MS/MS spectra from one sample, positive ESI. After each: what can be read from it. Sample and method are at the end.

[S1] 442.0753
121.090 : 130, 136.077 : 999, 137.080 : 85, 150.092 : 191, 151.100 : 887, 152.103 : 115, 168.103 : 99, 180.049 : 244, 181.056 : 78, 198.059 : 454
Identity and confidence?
Candidate ion formulas, none certain: C17H20N3O7S2+ 0.16. Retention 2.5 min.

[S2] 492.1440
120.081 : 91 [C8H10N+], 135.056 : 135 [C7H7N2O+], 150.092 : 165 [C9H12NO+], 151.098 : 61, 182.064 : 527 [C9H12NOS+], 183.067 : 58, 283.133 : 151, 316.113 : 999 [C16H18N3O2S+], 317.116 : 217, 492.144 : 270 [C22H26N3O8S+ precursor]
Annotation?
Ion formula probably C22H26N3O8S+. Estimated probability 0.70. Retention 2.6 min.
Candidates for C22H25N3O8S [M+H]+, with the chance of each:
0.17 COc1c(C)cnc(CSc2nc3ccc(OC4OC(C(=O)O)C(O)C(O)C4O)cc3[nH]2)c1C (in silico)
0.83 not listed

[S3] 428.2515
72.080 : 127 [C4H10N+], 116.071 : 273 [C5H10NO2+], 129.103 : 999 [C6H13N2O+], 143.119 : 205 [C7H15N2O+], 157.099 : 761 [C7H13N2O2+], 171.113 : 202 [C8H15N2O2+], 213.125 : 192 [C10H17N2O3+], 214.121 : 594 [C9H16N3O3+], 271.062 : 342, 285.194 : 144 [C13H25N4O3+]
What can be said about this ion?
[M+H]+ of C19H33N5O6; a weak lead is CC(C)C(NC(=O)CN)C(=O)NCC(=O)NC(C(=O)N1CCCC1C(=O)O)C(C)C or something close to it. Class: Polypeptides. Estimated probability 0.60. Retention 2.6 min.
Candidates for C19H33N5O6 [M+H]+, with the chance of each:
0.60 CC(C)C(NC(=O)CN)C(=O)NCC(=O)NC(C(=O)N1CCCC1C(=O)O)C(C)C
0.40 not listed

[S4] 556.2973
70.065 : 79 [C4H8N+], 116.069 : 135, 169.141 : 80, 173.099 : 83 [C12H13O+], 183.151 : 102 [C10H19N2O+], 209.093 : 235 [C10H13N2O3+], 213.125 : 999 [C10H17N2O3+], 214.129 : 98, 227.103 : 300 [C10H15N2O4+], 320.124 : 134
What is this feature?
Ion formula probably C25H42N5O9+. Estimated probability 0.65. Retention 2.6 min.

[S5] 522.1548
150.092 : 123 [C9H12NO+], 151.099 : 125, 165.067 : 212 [C8H9N2O2+], 182.065 : 343, 183.068 : 41, 313.144 : 97, 346.123 : 999 [C17H20N3O3S+], 347.126 : 197, 348.123 : 70, 522.155 : 153 [C23H28N3O9S+ precursor]
What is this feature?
C23H28N3O9S+; most likely C23H27N3O9S as [M+H]+. No structure assigned. Class: Organooxygen compounds. Estimated probability 0.77. Retention 2.7 min.

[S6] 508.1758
136.077 : 102 [C8H10NO+], 150.092 : 124 [C9H12NO+], 151.100 : 113, 165.068 : 220 [C8H9N2O2+], 182.066 : 336, 313.145 : 111, 315.136 : 77, 346.123 : 999 [C17H20N3O3S+], 347.129 : 166, 508.175 : 249 [C23H30N3O8S+ precursor]
What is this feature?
Ion formula probably C23H30N3O8S+. Estimated probability 0.63. Retention 2.7 min.
Candidates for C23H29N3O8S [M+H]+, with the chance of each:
0.11 COc1cc2[nH]c(SCc3ncc(C)c(OC)c3C)nc2cc1OC1OC(CO)C(O)C(O)C1O (in silico)
0.89 not listed

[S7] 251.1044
99.008 : 59 [C4H3O3+], 110.073 : 52, 120.046 : 88 [C7H6NO+ (piece *C(=O)c1ccccc1N)], 132.045 : 107 [C8H6NO+], 136.077 : 82 [C8H10NO+ (piece *CC(=O)c1ccccc1N)], 146.061 : 999 [C9H8NO+], 147.065 : 73, 159.013 : 57, 174.057 : 210 [C10H8NO2+ loss of C2H7NO2], 177.027 : 49
Best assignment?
Likely 2-acetamido-4-(2-aminophenyl)-4-oxobutanoic acid, CC(=O)NC(CC(=O)c1ccccc1N)C(=O)O (C12H14N2O4, [M+H]+). Class: Organooxygen compounds. Estimated probability 0.82. Retention 2.7 min.
Candidates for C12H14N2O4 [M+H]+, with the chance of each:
0.82 2-acetamido-4-(2-aminophenyl)-4-oxobutanoic acid, CC(=O)NC(CC(=O)c1ccccc1N)C(=O)O
0.18 not listed

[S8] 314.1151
84.079 : 124, 122.060 : 652 [C7H8NO+], 140.072 : 999 [C7H10NO2+], 147.056 : 255 [C8H7N2O+], 255.102 : 590, 270.126 : 545 [C15H16N3O2+ loss of CO2], 284.102 : 209 [C15H14N3O3+ loss of CH2O], 296.104 : 613 [C16H14N3O3+ loss of H2O], 299.130 : 663, 300.134 : 126
What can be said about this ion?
C16H16N3O4+; most likely C16H15N3O4 as [M+H]+. No structure assigned. Estimated probability 0.76. Retention 2.8 min.
Candidates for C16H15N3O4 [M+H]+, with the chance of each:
0.45 COc1ccc2nc(-n3cc(C)c(=O)c(C)c3C(=O)O)[nH]c2c1
0.04 COc1ccc(-c2ccnc3c2c(C(=O)O)nn3C)cc1OC
0.51 not listed

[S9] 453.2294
85.028 : 247 [C4H5O2+], 126.022 : 444 [C2H8NO3S+], 139.114 : 245 [C9H15O+], 185.119 : 317 [C10H17O3+], 203.129 : 226 [C10H19O4+], 274.111 : 163 [C12H20NO4S+], 292.122 : 141 [C12H22NO5S+], 328.213 : 999 [C17H30NO5+], 329.217 : 237, 453.227 : 989 [C19H37N2O8S+ precursor]
Which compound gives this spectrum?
C19H37N2O8S+; most likely C19H36N2O8S as [M+H]+. No structure assigned. Estimated probability 0.88. Retention 2.9 min.
Candidates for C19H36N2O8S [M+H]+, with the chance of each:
0.21 C[N+](C)(C)CC(CC(=O)[O-])OC(=O)CCCCCCCCC(=O)NCCS(=O)(=O)O (in silico)
0.79 not listed

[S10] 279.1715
86.097 : 190 [C5H12N+], 103.054 : 46 [C8H7+], 120.081 : 999 [C8H10N+], 121.084 : 77, 136.077 : 98 [C8H10NO+], 150.092 : 138 [C9H12NO+], 151.099 : 49, 166.085 : 70, 168.100 : 46, 182.064 : 66
Annotation?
[M+H]+ of C15H22N2O3; probably H-Ile-Phe, CCC(C)C(N)C(=O)NC(Cc1ccccc1)C(=O)O or a near isomer. Class: Carboxylic acids and derivatives. Estimated probability 0.80. Retention 3.0 min.
Candidates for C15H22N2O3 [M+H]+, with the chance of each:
0.30 H-Leu-Phe-OH, CC(C)CC(N)C(=O)NC(Cc1ccccc1)C(=O)O
0.12 H-Ile-Phe, CCC(C)C(N)C(=O)NC(Cc1ccccc1)C(=O)O
0.58 not listed

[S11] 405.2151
128.107 : 113 [C7H14NO+], 130.064 : 62 [C9H8N+], 144.081 : 102 [C10H10N+], 146.062 : 133 [C9H8NO+], 159.094 : 248 [C10H11N2+], 173.129 : 185 [C8H17N2O2+], 188.072 : 999 [C11H10NO2+], 189.075 : 120, 205.099 : 336 [C11H13N2O2+], 306.147 : 140 [C15H20N3O4+ loss of C5H9NO]
Best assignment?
[M+H]+ of C20H28N4O5; probably CC(C)C(N)C(=O)NC(C(=O)NC(Cc1c[nH]c2ccccc12)C(=O)O)C(C)O or a near isomer. Class: Polypeptides. Estimated probability 0.72. Retention 3.0 min.
Candidates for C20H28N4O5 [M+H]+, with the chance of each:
0.72 CC(C)C(N)C(=O)NC(C(=O)NC(Cc1c[nH]c2ccccc12)C(=O)O)C(C)O
0.28 not listed

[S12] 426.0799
120.081 : 209 [C8H10N+], 136.076 : 221 [C8H10NO+], 150.092 : 396 [C9H12NO+], 151.100 : 402, 165.067 : 479 [C8H9N2O2+], 182.065 : 999 [C9H12NOS+], 183.068 : 124, 313.143 : 170, 346.123 : 732 [C17H20N3O3S+ loss of SO3], 347.126 : 157
What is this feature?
C17H20N3O6S2+; most likely C17H19N3O6S2 as [M+H]+. No structure assigned. Estimated probability 0.75. Retention 3.0 min.

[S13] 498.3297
70.063 : 90, 86.096 : 159 [C5H12N+], 110.073 : 102 [C5H8N3+], 126.022 : 97, 182.065 : 111, 185.167 : 651 [C10H21N2O+], 187.109 : 999 [C8H15N2O3+], 193.121 : 135, 213.162 : 438 [C11H21N2O2+], 346.124 : 202
Which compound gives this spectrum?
C24H44N5O6+; most likely C24H43N5O6 as [M+H]+. No structure assigned. Class: Polypeptides. Estimated probability 0.88. Retention 3.0 min.

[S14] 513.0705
70.065 : 28, 129.103 : 22, 183.151 : 34, 213.124 : 43, 271.062 : 999, 272.067 : 174, 344.182 : 23, 351.019 : 251 [C15H11O8S+], 352.023 : 49, 352.151 : 46
Best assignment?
Ion formula probably C21H21O13S+. Estimated probability 0.64. Retention 3.1 min.
Candidates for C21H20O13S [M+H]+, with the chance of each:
0.07 O=c1c(-c2ccc(OS(=O)(=O)O)cc2)coc2cc(OC3OC(CO)C(O)C(O)C3O)cc(O)c12 (in silico)
0.05 O=c1cc(-c2ccc(OC3OC(CO)C(O)C(O)C3O)cc2)oc2cc(OS(=O)(=O)O)cc(O)c12 (in silico)
0.88 not listed

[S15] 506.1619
149.071 : 200 [C8H9N2O+], 150.091 : 137 [C9H12NO+], 151.100 : 71, 173.093 : 68 [C7H13N2O3+], 182.065 : 398, 187.146 : 116 [C9H19N2O2+], 297.149 : 114, 330.129 : 999 [C17H20N3O2S+], 331.131 : 206, 506.160 : 120 [C23H28N3O8S+ precursor]
What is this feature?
C23H28N3O8S+; most likely C23H27N3O8S as [M+H]+. No structure assigned. Class: Benzimidazoles. Estimated probability 0.75. Retention 3.1 min.

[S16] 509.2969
86.097 : 237 [C5H12N+], 136.076 : 45 [C8H10NO+], 182.066 : 130, 187.146 : 999 [C9H19N2O2+], 188.149 : 115, 215.141 : 294 [C10H19N2O3+], 295.167 : 144 [C15H23N2O4+], 313.143 : 36, 330.126 : 81, 346.123 : 181
What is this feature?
C25H41N4O7+; most likely C25H40N4O7 as [M+H]+. No structure assigned. Class: Polypeptides. Estimated probability 0.88. Retention 3.1 min.

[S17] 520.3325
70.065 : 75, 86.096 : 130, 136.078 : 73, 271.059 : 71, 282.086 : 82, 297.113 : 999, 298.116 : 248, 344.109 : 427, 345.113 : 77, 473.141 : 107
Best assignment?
Ion formula C22H50NO12+; adduct and structure open. This scan alone may not settle the call. Some main peaks are unassigned, so the spectrum may be mixed. Retention 3.2 min.

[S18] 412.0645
86.095 : 182 [C5H12N+], 120.082 : 180 [C8H10N+], 136.077 : 276 [C8H10NO+], 150.092 : 168 [C9H12NO+], 151.051 : 236 [C7H7N2O2+], 151.100 : 999, 182.064 : 575 [C9H12NOS+], 299.130 : 149, 331.095 : 140 [C16H15N2O6+ loss of H3NS2], 332.108 : 406 [C16H18N3O3S+ loss of SO3]
Which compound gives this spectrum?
C16H18N3O6S2+; most likely C16H17N3O6S2 as [M+H]+. No structure assigned. Estimated probability 0.74. Retention 3.2 min.

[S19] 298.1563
120.081 : 51 [C8H10N+], 147.056 : 57 [C8H7N2O+], 150.092 : 70 [C9H12NO+], 240.115 : 141 [C14H14N3O+ loss of C3H6O], 266.131 : 85 [C16H16N3O+ loss of CH4O], 268.110 : 623 [C15H14N3O2+ loss of C2H6], 269.113 : 104, 283.133 : 580, 284.136 : 103, 298.156 : 999 [C17H20N3O2+ precursor]
Identity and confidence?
[M+H]+ of C17H19N3O2; best candidate, uncertain: COc1ccc2nc(Cc3ncc(C)c(OC)c3C)[nH]c2c1. Estimated probability 0.52. Retention 3.3 min.
Candidates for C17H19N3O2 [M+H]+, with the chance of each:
0.52 COc1ccc2nc(Cc3ncc(C)c(OC)c3C)[nH]c2c1
0.16 C=C1C(C)=C(OC)C(C)=CN1c1nc2ccc(OC)cc2[nH]1
0.04 COc1ccc2c(c1)=NC(C)(c1ncc(C)c(OC)c1C)N=2
0.28 not listed

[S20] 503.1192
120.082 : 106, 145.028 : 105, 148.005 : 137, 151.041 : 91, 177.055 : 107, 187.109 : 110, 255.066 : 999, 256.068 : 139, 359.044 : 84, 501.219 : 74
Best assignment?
Candidate ion formulas, none certain: C18H24N4O11P+ 0.26. Retention 3.4 min.

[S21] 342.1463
147.056 : 203 [C8H7N2O+], 267.102 : 65 [C17H15O3+ loss of CH5N3O], 268.109 : 153 [C15H14N3O2+ loss of C3H6O2], 280.074 : 259 [C15H10N3O3+ loss of C3H10O], 282.127 : 73 [C16H16N3O2+ loss of C2H4O2], 295.097 : 288, 310.121 : 201 [C17H16N3O3+ loss of CH4O], 312.101 : 215 [C16H14N3O4+ loss of C2H6], 327.123 : 177, 342.145 : 999 [C18H20N3O4+ precursor]
What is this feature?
Ion formula probably C18H20N3O4+. Estimated probability 0.65. Retention 3.5 min.

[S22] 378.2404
72.078 : 34, 95.086 : 29, 97.065 : 23, 119.952 : 21, 120.081 : 999 [C8H10N+], 121.084 : 111, 131.080 : 25, 132.101 : 27, 219.151 : 206 [C13H19N2O+], 247.142 : 25
Best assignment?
[M+H]+ of C20H31N3O4; a weak lead is Phe-Leu-Val, CC(C)CC(NC(=O)C(N)Cc1ccccc1)C(=O)NC(C(=O)O)C(C)C or something close to it. Estimated probability 0.52. Retention 3.5 min.

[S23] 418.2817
85.029 : 266 [C4H5O2+], 141.128 : 350 [C9H17O+], 144.103 : 210 [C7H14NO2+], 155.108 : 216 [C9H15O2+], 193.161 : 836 [C13H21O+], 195.138 : 317 [C12H19O2+], 221.155 : 483 [C14H21O2+], 400.270 : 317 [C21H38NO6+ loss of H2O], 416.266 : 608, 418.281 : 999 [C21H40NO7+ precursor]
What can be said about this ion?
C21H40NO7+; most likely C21H39NO7 as [M+H]+. No structure assigned. Class: Fatty Acyls. Estimated probability 0.80. Retention 3.6 min.

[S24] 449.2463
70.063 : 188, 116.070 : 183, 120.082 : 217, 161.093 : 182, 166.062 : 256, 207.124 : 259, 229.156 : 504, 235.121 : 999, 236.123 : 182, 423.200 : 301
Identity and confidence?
Reads as magnesium adduct ion (MgC17H37N4O8+). Estimated probability 0.81. Retention 3.6 min.

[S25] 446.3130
70.065 : 123 [C4H8N+], 85.027 : 296 [C4H5O2+], 120.082 : 159 [C8H10N+], 125.061 : 219 [C7H9O2+], 161.093 : 131, 207.126 : 162, 229.157 : 264 [C16H21O+], 235.119 : 319 [C10H19O6+], 444.296 : 123, 446.312 : 999 [C23H44NO7+ precursor]
Best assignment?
C23H44NO7+; most likely C23H43NO7 as [M+H]+. No structure assigned. This scan alone may not settle the call. Estimated probability 0.78. Retention 3.7 min.

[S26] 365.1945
84.081 : 453 [C5H10N+], 95.086 : 190 [C7H11+], 123.081 : 999 [C8H11O+], 126.021 : 126 [C2H8NO3S+], 130.087 : 318 [C6H12NO2+], 147.114 : 165 [C6H15N2O2+], 171.085 : 359 [C9H15OS+], 219.089 : 320 [C10H19OS2+], 254.159 : 303 [C14H24NOS+], 317.191 : 156 [C15H29N2O3S+ loss of CH4S]
Identity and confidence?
C16H33N2O3S2+; most likely C16H32N2O3S2 as [M+H]+. No structure assigned. Class: Carboxylic acids and derivatives. Estimated probability 0.76. Retention 3.8 min.
Candidates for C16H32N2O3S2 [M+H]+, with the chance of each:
0.18 CSCCC(CCCCC(=O)NCCCCC(N)C(=O)O)SC (in silico)
0.82 not listed

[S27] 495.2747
85.028 : 205 [C4H5O2+], 126.023 : 526 [C2H8NO3S+], 163.150 : 244 [C12H19+], 181.159 : 200 [C12H21O+], 227.166 : 177 [C13H23O3+], 283.190 : 135, 316.161 : 155 [C15H26NO4S+], 370.260 : 944 [C20H36NO5+], 371.263 : 171, 495.273 : 999
What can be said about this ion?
C22H43N2O8S+; most likely C22H42N2O8S as [M+H]+. No structure assigned. Estimated probability 0.85. Retention 3.8 min.
Candidates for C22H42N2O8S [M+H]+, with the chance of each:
0.21 C[N+](C)(C)CC(CC(=O)[O-])OC(=O)CCCCCCCCCCCC(=O)NCCS(=O)(=O)O (in silico)
0.79 not listed

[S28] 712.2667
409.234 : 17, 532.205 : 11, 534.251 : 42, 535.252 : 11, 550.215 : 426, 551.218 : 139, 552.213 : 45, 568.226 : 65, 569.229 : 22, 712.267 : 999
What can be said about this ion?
Candidate ion formulas, none certain: C29H46NO19+ 0.42. Precursor loses C6H10O5 to 550.215. Retention 3.8 min.

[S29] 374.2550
97.066 : 141 [C6H9O+], 109.102 : 181 [C8H13+], 127.112 : 282 [C8H15O+], 135.117 : 716 [C10H15+], 144.103 : 181 [C7H14NO2+], 149.133 : 102 [C11H17+], 153.129 : 316 [C10H17O+], 171.139 : 236 [C10H19O2+], 297.171 : 306 [C16H25O5+ loss of C3H11NO], 374.254 : 999 [C19H36NO6+ precursor]
Identity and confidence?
C19H36NO6+; most likely C19H35NO6 as [M+H]+. No structure assigned. Estimated probability 0.79. Retention 3.8 min.
Candidates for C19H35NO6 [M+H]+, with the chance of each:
0.12 CCCCCC(O)C1CCC(CC(=O)OC(CC(=O)[O-])C[N+](C)(C)C)O1 (in silico)
0.88 not listed

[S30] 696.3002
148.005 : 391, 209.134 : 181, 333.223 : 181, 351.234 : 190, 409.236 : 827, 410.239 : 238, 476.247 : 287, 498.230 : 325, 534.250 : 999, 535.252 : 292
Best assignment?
Ion formula probably C32H51NNaO12S+. Estimated probability 0.69. Retention 3.8 min.
Candidates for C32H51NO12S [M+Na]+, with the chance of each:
0.12 CC(CCC(=O)NCCS(=O)(=O)O)C1CCC2C3C(O)CC4=CC(=O)CCC4(C)C3CC(OC3OC(CO)C(O)C(O)C3O)C12C (in silico)
0.03 CC(CCC(=O)NCCS(=O)(=O)O)C1CCC2C3C(OC4OC(CO)C(O)C(O)C4O)CC4=CC(=O)CCC4(C)C3CC(O)C12C (in silico)
0.85 not listed

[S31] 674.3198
209.134 : 731 [C16H17+], 210.137 : 133, 333.223 : 600, 334.227 : 150, 351.233 : 519, 352.237 : 126, 458.237 : 153, 476.247 : 999, 477.250 : 286, 494.257 : 247
What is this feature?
Ion formula probably C32H52NO12S+. Estimated probability 0.59. Retention 3.9 min.
Candidates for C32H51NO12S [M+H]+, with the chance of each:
0.08 CC(CCC(=O)NCCS(=O)(=O)O)C1CCC2C3C(O)CC4=CC(=O)CCC4(C)C3CC(OC3OC(CO)C(O)C(O)C3O)C12C (in silico)
0.04 CC(CCC(=O)NCCS(=O)(=O)O)C1CCC2C3C(OC4OC(CO)C(O)C(O)C4O)CC4=CC(=O)CCC4(C)C3CC(O)C12C (in silico)
0.88 not listed

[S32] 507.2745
126.022 : 353 [C2H8NO3S+], 144.103 : 193 [C7H14NO2+], 175.149 : 224 [C13H19+], 185.135 : 171, 203.145 : 245, 221.155 : 493 [C14H21O2+], 381.277 : 162, 382.260 : 999, 383.266 : 244, 507.274 : 919 [C23H43N2O8S+ precursor]
Which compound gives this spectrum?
Ion formula probably C23H43N2O8S+. Estimated probability 0.51. Retention 3.9 min.

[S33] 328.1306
120.082 : 136 [C8H10N+], 147.055 : 179 [C8H7N2O+], 254.093 : 204 [C14H12N3O2+ loss of C3H6O2], 268.110 : 98 [C15H14N3O2+ loss of C2H4O2], 270.118 : 86, 281.080 : 115, 296.106 : 742 [C16H14N3O3+ loss of CH4O], 297.107 : 108, 313.105 : 143, 328.130 : 999 [C17H18N3O4+ precursor]
Which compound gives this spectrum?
C17H18N3O4+; most likely C17H17N3O4 as [M+H]+. No structure assigned. Estimated probability 0.74. Retention 4.0 min.

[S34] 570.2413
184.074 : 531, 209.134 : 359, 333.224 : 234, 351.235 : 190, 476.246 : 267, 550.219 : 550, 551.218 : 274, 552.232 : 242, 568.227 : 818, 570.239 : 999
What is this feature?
Candidate ion formulas, none certain: C34H37NO5P+ 0.74; C36H32N3O4+ 0.16. Assuming C34H37NO5P+: fragment formulas: 552.232 C34H35NO4P+, 351.235 C24H31O2+, 209.134 C16H17+, 184.074 C5H15NO4P+. Precursor loses H2O to 552.232. Retention 4.0 min.

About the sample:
Organism or sample type: Acinonyx jubatus
MS platform: maXis
Run details: treatment: beef-only diet; extract: 50% methanol; method: C18 UHPLC, maXis Q-TOF, positive mode; material: feces
Project: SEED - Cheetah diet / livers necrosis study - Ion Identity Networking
Tags: cheetah, liver, diet, food, fecal
